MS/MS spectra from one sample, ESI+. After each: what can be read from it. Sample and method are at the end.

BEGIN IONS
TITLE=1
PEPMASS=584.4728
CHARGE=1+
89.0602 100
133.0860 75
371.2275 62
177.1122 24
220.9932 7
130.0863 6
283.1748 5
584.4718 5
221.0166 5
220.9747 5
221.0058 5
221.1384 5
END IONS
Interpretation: Tentatively CCCCCCCCCCCCCCOCCOCCOCCOCCOCCOCCOCCOCCO or a related isomer (C30H62O9, [M+NH4]+). RT = 680 s.
Chance of each structure for C30H62O9 [M+NH4]+: CCCCCCCCCCCCCCOCCOCCOCCOCCOCCOCCOCCOCCO (58%); none of these (42%)
Assigned peaks: m/z 89.0602 C4H9O2+; m/z 133.0860 C6H13O3+; m/z 177.1122 C8H17O4+; m/z 221.1384 C10H21O5+; m/z 283.1748 C12H27O7+; m/z 371.2275 C16H35O9+; m/z 584.4718 precursor

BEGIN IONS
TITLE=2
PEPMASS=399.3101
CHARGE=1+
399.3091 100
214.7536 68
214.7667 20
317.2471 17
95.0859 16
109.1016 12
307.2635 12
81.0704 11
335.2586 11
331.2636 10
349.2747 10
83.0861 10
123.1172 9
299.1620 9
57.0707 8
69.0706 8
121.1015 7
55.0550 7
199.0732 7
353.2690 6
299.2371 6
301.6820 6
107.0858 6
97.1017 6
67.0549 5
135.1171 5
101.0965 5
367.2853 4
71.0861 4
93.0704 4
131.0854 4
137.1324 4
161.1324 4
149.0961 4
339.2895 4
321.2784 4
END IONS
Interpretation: Ion C23H43O5+, likely [M+H]+ of C23H42O5; structure open. This scan alone may not settle the call. RT = 681 s.
Chance of each structure for C23H42O5 [M+H]+: CCCCCCCCCCCCCCCC1(OC)C=CC(CC(=O)OC)OO1 (35%); none of these (65%)
Assigned peaks: m/z 55.0550 C4H7+; m/z 57.0707 C4H9+; m/z 67.0549 C5H7+; m/z 69.0706 C5H9+; m/z 71.0861 C5H11+; m/z 81.0704 C6H9+; m/z 83.0861 C6H11+; m/z 93.0704 C7H9+; m/z 95.0859 C7H11+; m/z 97.1017 C7H13+; m/z 101.0965 C6H13O+; m/z 107.0858 C8H11+; m/z 109.1016 C8H13+; m/z 121.1015 C9H13+; m/z 123.1172 C9H15+; m/z 131.0854 C10H11+; m/z 135.1171 C10H15+; m/z 137.1324 C10H17+; m/z 149.0961 C10H13O+; m/z 161.1324 C12H17+; m/z 299.2371 C21H31O+; m/z 307.2635 C20H35O2+ (C3H8O3 lost); m/z 331.2636 C22H35O2+ (CH8O3 lost); m/z 335.2586 C21H35O3+ (C2H8O2 lost); m/z 339.2895 C21H39O3+ (C2H4O2 lost); m/z 349.2747 C22H37O3+ (CH6O2 lost); m/z 353.2690 C21H37O4+ (C2H6O lost); m/z 367.2853 C22H39O4+ (CH4O lost); m/z 399.3091 precursor

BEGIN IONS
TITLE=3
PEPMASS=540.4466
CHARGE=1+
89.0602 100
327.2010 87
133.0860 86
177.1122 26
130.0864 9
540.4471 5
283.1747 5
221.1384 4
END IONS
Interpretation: Tentatively CCCCCCCCCCCCCCOCCOCCOCCOCCOCCOCCOCCO or a related isomer (C28H58O8, [M+NH4]+). Class: Organooxygen compounds. RT = 681 s.
Chance of each structure for C28H58O8 [M+NH4]+: CCCCCCCCCCCCCCOCCOCCOCCOCCOCCOCCOCCO (60%); none of these (40%)
Assigned peaks: m/z 327.2010 C14H31O8+; m/z 540.4471 precursor

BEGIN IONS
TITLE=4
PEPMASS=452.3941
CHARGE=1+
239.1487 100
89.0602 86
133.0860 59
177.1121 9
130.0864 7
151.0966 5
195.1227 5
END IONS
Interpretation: [M+NH4]+ of C24H50O6; probably CCCCCCCCCCCCCCOCCOCCOCCOCCOCCO or a near isomer. Class: Organooxygen compounds. RT = 682 s.
Chance of each structure for C24H50O6 [M+NH4]+: CCCCCCCCCCCCCCOCCOCCOCCOCCOCCO (75%); none of these (25%)
Assigned peaks: m/z 151.0966 C6H15O4+; m/z 195.1227 C8H19O5+; m/z 239.1487 C10H23O6+

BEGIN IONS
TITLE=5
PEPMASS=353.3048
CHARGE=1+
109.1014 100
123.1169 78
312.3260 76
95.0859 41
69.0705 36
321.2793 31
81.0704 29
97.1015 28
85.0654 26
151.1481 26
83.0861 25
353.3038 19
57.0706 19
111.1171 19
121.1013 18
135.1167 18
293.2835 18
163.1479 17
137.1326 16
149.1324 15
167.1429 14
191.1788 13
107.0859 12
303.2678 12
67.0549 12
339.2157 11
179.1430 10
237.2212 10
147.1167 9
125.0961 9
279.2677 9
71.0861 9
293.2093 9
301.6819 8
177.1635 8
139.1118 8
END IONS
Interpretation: Ion C22H41O3+, likely [M+H]+ of C22H40O3; structure open. RT = 690 s.
Assigned peaks: m/z 57.0706 C4H9+; m/z 67.0549 C5H7+; m/z 69.0705 C5H9+; m/z 71.0861 C5H11+; m/z 81.0704 C6H9+; m/z 83.0861 C6H11+; m/z 85.0654 C5H9O+; m/z 95.0859 C7H11+; m/z 97.1015 C7H13+; m/z 107.0859 C8H11+; m/z 109.1014 C8H13+; m/z 111.1171 C8H15+; m/z 121.1013 C9H13+; m/z 123.1169 C9H15+; m/z 125.0961 C8H13O+; m/z 135.1167 C10H15+; m/z 137.1326 C10H17+; m/z 139.1118 C9H15O+; m/z 147.1167 C11H15+; m/z 149.1324 C11H17+; m/z 151.1481 C11H19+; m/z 163.1479 C12H19+; m/z 167.1429 C11H19O+; m/z 177.1635 C13H21+; m/z 179.1430 C12H19O+; m/z 191.1788 C14H23+; m/z 237.2212 C16H29O+; m/z 321.2793 C21H37O2+ (CH4O lost); m/z 353.3038 precursor

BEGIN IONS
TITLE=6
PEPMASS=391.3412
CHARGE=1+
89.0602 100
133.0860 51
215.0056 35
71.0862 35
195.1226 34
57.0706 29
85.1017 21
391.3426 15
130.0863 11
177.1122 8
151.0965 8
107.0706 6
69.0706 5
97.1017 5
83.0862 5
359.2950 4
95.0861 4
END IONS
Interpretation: Tentatively 2-[2-[2-(2-tetradecoxyethoxy)ethoxy]ethoxy]ethanol, CCCCCCCCCCCCCCOCCOCCOCCOCCO or a related isomer (C22H46O5, [M+H]+). Class: Organooxygen compounds. RT = 693 s.
Chance of each structure for C22H46O5 [M+H]+: 2-[2-[2-(2-tetradecoxyethoxy)ethoxy]ethoxy]ethanol, CCCCCCCCCCCCCCOCCOCCOCCOCCO (63%); none of these (37%)
Assigned peaks: m/z 57.0706 C4H9+; m/z 69.0706 C5H9+; m/z 71.0862 C5H11+; m/z 83.0862 C6H11+; m/z 85.1017 C6H13+; m/z 95.0861 C7H11+; m/z 97.1017 C7H13+; m/z 107.0706 C4H11O3+; m/z 151.0965 C6H15O4+; m/z 195.1226 C8H19O5+; m/z 391.3426 precursor

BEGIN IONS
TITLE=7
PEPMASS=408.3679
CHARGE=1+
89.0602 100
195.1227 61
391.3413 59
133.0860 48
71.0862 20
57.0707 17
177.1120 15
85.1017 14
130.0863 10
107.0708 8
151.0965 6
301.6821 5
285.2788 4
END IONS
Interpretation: Tentatively 2-[2-[2-(2-tetradecoxyethoxy)ethoxy]ethoxy]ethanol, CCCCCCCCCCCCCCOCCOCCOCCOCCO or a related isomer (C22H46O5, [M+NH4]+). Class: Organooxygen compounds. RT = 694 s.
Chance of each structure for C22H46O5 [M+NH4]+: 2-[2-[2-(2-tetradecoxyethoxy)ethoxy]ethoxy]ethanol, CCCCCCCCCCCCCCOCCOCCOCCOCCO (68%); none of these (32%)
Assigned peaks: m/z 57.0707 C4H9+; m/z 71.0862 C5H11+; m/z 85.1017 C6H13+; m/z 107.0708 C4H11O3+; m/z 151.0965 C6H15O4+; m/z 195.1227 C8H19O5+

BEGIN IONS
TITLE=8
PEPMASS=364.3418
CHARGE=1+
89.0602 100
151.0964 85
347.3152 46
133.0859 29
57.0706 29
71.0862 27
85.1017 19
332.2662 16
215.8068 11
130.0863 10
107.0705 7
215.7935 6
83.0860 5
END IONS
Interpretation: Tentatively 2-[2-(2-tetradecoxyethoxy)ethoxy]ethanol, CCCCCCCCCCCCCCOCCOCCOCCO or a related isomer (C20H42O4, [M+NH4]+). RT = 694 s.
Chance of each structure for C20H42O4 [M+NH4]+: 2-[2-(2-tetradecoxyethoxy)ethoxy]ethanol, CCCCCCCCCCCCCCOCCOCCOCCO (59%); none of these (41%)
Assigned peaks: m/z 57.0706 C4H9+; m/z 71.0862 C5H11+; m/z 83.0860 C6H11+; m/z 85.1017 C6H13+; m/z 107.0705 C4H11O3+; m/z 151.0964 C6H15O4+; m/z 347.3152 C20H43O4+ (NH3 lost)

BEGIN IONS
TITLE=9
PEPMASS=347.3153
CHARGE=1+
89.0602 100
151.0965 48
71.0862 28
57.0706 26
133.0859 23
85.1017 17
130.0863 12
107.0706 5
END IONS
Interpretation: [M+H]+ of C20H42O4; probably 2-[2-(2-tetradecoxyethoxy)ethoxy]ethanol, CCCCCCCCCCCCCCOCCOCCOCCO or a near isomer. RT = 696 s.
Chance of each structure for C20H42O4 [M+H]+: 2-[2-(2-tetradecoxyethoxy)ethoxy]ethanol, CCCCCCCCCCCCCCOCCOCCOCCO (70%); none of these (30%)
Assigned peaks: m/z 57.0706 C4H9+; m/z 71.0862 C5H11+; m/z 85.1017 C6H13+; m/z 107.0706 C4H11O3+; m/z 151.0965 C6H15O4+

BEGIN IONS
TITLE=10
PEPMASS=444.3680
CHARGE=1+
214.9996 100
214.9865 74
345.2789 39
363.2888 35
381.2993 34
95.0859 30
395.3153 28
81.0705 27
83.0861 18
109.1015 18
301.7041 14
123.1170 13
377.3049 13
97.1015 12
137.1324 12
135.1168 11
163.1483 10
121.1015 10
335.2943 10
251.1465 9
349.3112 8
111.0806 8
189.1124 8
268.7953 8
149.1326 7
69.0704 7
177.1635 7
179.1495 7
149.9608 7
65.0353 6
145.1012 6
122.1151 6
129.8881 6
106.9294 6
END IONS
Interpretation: Best ion formula, uncertain: C25H50NO5+. RT = 699 s

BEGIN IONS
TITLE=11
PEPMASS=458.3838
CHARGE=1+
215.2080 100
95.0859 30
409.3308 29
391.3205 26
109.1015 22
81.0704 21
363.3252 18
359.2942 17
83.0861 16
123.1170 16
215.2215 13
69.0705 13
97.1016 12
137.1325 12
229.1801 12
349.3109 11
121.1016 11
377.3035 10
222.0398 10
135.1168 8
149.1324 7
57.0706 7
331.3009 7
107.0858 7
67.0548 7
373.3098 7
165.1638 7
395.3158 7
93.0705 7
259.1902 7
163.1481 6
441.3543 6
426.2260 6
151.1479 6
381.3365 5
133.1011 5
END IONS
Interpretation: Ion C26H52NO5+, likely [M+NH4]+ of C26H48O5; structure open. Class: Fatty Acyls. RT = 699 s.
Assigned peaks: m/z 57.0706 C4H9+; m/z 67.0548 C5H7+; m/z 69.0705 C5H9+; m/z 81.0704 C6H9+; m/z 83.0861 C6H11+; m/z 93.0705 C7H9+; m/z 95.0859 C7H11+; m/z 97.1016 C7H13+; m/z 107.0858 C8H11+; m/z 109.1015 C8H13+; m/z 121.1016 C9H13+; m/z 123.1170 C9H15+; m/z 133.1011 C10H13+; m/z 135.1168 C10H15+; m/z 137.1325 C10H17+; m/z 149.1324 C11H17+; m/z 151.1479 C11H19+; m/z 163.1481 C12H19+; m/z 165.1638 C12H21+; m/z 229.1801 C13H25O3+; m/z 259.1902 C14H27O4+; m/z 331.3009 C23H39O+; m/z 349.3109 C23H41O2+; m/z 359.2942 C24H39O2+ (C2H13NO3 lost); m/z 373.3098 C25H41O2+ (CH11NO3 lost); m/z 381.3365 C24H45O3+ (C2H7NO2 lost); m/z 391.3205 C25H43O3+ (CH9NO2 lost); m/z 395.3158 C24H43O4+ (C2H9NO lost)

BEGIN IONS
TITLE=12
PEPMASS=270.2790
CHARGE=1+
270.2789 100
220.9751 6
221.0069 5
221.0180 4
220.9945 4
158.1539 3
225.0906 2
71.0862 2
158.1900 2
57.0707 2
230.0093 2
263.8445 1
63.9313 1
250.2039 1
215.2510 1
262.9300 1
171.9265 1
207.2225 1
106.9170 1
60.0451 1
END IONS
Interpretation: Best ion formula, uncertain: C17H36NO+. RT = 699 s

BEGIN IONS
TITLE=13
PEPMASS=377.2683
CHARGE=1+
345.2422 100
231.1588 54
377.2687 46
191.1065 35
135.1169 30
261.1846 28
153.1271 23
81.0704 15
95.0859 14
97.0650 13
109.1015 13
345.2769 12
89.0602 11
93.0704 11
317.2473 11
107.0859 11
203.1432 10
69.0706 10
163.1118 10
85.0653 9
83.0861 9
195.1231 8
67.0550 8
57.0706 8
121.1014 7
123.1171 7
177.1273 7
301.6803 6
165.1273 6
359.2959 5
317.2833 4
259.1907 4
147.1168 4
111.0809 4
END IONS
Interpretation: Ion C23H37O4+, likely [M+H]+ of C23H36O4; structure open. RT = 700 s.
Assigned peaks: m/z 57.0706 C4H9+; m/z 67.0550 C5H7+; m/z 69.0706 C5H9+; m/z 81.0704 C6H9+; m/z 83.0861 C6H11+; m/z 85.0653 C5H9O+; m/z 93.0704 C7H9+; m/z 95.0859 C7H11+; m/z 97.0650 C6H9O+; m/z 107.0859 C8H11+; m/z 109.1015 C8H13+; m/z 111.0809 C7H11O+; m/z 121.1014 C9H13+; m/z 123.1171 C9H15+; m/z 135.1169 C10H15+; m/z 147.1168 C11H15+; m/z 153.1271 C10H17O+; m/z 163.1118 C11H15O+; m/z 165.1273 C11H17O+; m/z 177.1273 C12H17O+; m/z 191.1065 C12H15O2+; m/z 203.1432 C14H19O+; m/z 231.1588 C12H23O4+; m/z 259.1907 C14H27O4+; m/z 261.1846 C17H25O2+; m/z 317.2473 C21H33O2+ (C2H4O2 lost); m/z 345.2422 C22H33O3+ (CH4O lost); m/z 377.2687 precursor

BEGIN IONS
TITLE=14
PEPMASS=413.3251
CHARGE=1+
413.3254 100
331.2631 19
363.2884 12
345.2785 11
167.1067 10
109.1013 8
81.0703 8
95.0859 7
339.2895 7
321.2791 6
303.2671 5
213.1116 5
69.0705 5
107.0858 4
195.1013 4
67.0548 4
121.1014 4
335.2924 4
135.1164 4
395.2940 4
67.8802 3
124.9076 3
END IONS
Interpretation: Ion C24H45O5+, likely [M+H]+ of C24H44O5; structure open. This scan alone may not settle the call. RT = 701 s.
Chance of each structure for C24H44O5 [M+H]+: CCCCCCCCCCCCCCCCC1(OC)C=CC(CC(=O)OC)OO1 (22%); none of these (78%)
Assigned peaks: m/z 67.0548 C5H7+; m/z 69.0705 C5H9+; m/z 81.0703 C6H9+; m/z 95.0859 C7H11+; m/z 107.0858 C8H11+; m/z 109.1013 C8H13+; m/z 121.1014 C9H13+; m/z 135.1164 C10H15+; m/z 167.1067 C10H15O2+; m/z 195.1013 C11H15O3+; m/z 213.1116 C11H17O4+; m/z 321.2791 C21H37O2+ (C3H8O3 lost); m/z 331.2631 C22H35O2+ (C2H10O3 lost); m/z 339.2895 C21H39O3+ (C3H6O2 lost); m/z 345.2785 C23H37O2+ (CH8O3 lost); m/z 413.3254 precursor

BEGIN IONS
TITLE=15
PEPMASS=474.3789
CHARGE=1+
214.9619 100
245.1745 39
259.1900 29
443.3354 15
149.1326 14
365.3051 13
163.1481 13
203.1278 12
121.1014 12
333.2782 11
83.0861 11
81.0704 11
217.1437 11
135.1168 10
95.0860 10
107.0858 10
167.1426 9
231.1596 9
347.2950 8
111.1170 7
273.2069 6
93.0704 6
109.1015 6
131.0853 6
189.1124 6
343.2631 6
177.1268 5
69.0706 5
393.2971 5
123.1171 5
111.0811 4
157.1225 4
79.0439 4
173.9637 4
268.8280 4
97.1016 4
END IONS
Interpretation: Ion C26H52NO6+, likely [M+NH4]+ of C26H48O6; structure open. Class: Fatty Acyls. This scan alone may not settle the call. RT = 707 s.
Assigned peaks: m/z 69.0706 C5H9+; m/z 81.0704 C6H9+; m/z 83.0861 C6H11+; m/z 93.0704 C7H9+; m/z 95.0860 C7H11+; m/z 97.1016 C7H13+; m/z 107.0858 C8H11+; m/z 109.1015 C8H13+; m/z 111.0811 C7H11O+; m/z 111.1170 C8H15+; m/z 121.1014 C9H13+; m/z 123.1171 C9H15+; m/z 131.0853 C10H11+; m/z 135.1168 C10H15+; m/z 149.1326 C11H17+; m/z 157.1225 C9H17O2+; m/z 163.1481 C12H19+; m/z 167.1426 C11H19O+; m/z 177.1268 C12H17O+; m/z 189.1124 C9H17O4+; m/z 203.1278 C10H19O4+; m/z 217.1437 C11H21O4+; m/z 231.1596 C12H23O4+; m/z 245.1745 C13H25O4+; m/z 259.1900 C14H27O4+; m/z 273.2069 C15H29O4+; m/z 343.2631 C23H35O2+; m/z 347.2950 C23H39O2+; m/z 365.3051 C23H41O3+

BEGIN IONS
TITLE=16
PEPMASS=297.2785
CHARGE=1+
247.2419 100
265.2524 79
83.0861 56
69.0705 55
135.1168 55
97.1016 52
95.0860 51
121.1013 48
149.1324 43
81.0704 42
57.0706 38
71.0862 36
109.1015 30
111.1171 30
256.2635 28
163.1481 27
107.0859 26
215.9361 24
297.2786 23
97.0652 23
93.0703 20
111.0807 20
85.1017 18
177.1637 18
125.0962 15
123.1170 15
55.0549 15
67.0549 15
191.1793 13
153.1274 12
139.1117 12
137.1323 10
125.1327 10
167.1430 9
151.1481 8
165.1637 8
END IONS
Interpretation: A weak lead: FA 18:1 methyl ester, C19H36O2, [M+H]+. RT = 709 s.
Assigned peaks: m/z 55.0549 C4H7+; m/z 57.0706 C4H9+; m/z 67.0549 C5H7+; m/z 69.0705 C5H9+; m/z 71.0862 C5H11+; m/z 81.0704 C6H9+; m/z 83.0861 C6H11+; m/z 85.1017 C6H13+; m/z 93.0703 C7H9+; m/z 95.0860 C7H11+; m/z 97.0652 C6H9O+; m/z 97.1016 C7H13+; m/z 107.0859 C8H11+; m/z 109.1015 C8H13+; m/z 111.0807 C7H11O+; m/z 111.1171 C8H15+; m/z 121.1013 C9H13+; m/z 123.1170 C9H15+; m/z 125.0962 C8H13O+; m/z 125.1327 C9H17+; m/z 135.1168 C10H15+; m/z 137.1323 C10H17+; m/z 139.1117 C9H15O+; m/z 149.1324 C11H17+; m/z 151.1481 C11H19+; m/z 153.1274 C10H17O+; m/z 163.1481 C12H19+; m/z 165.1637 C12H21+; m/z 167.1430 C11H19O+; m/z 247.2419 C18H31+ (CH6O2 lost); m/z 265.2524 C18H33O+ (CH4O lost); m/z 297.2786 precursor

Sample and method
Study organism: Synechococcus and Environmental
MS platform: Q-Exactive HF
Preparation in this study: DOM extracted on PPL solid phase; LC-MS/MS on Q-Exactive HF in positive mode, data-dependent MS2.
Method: Q-Exactive HF, positive mode, MS2
Project: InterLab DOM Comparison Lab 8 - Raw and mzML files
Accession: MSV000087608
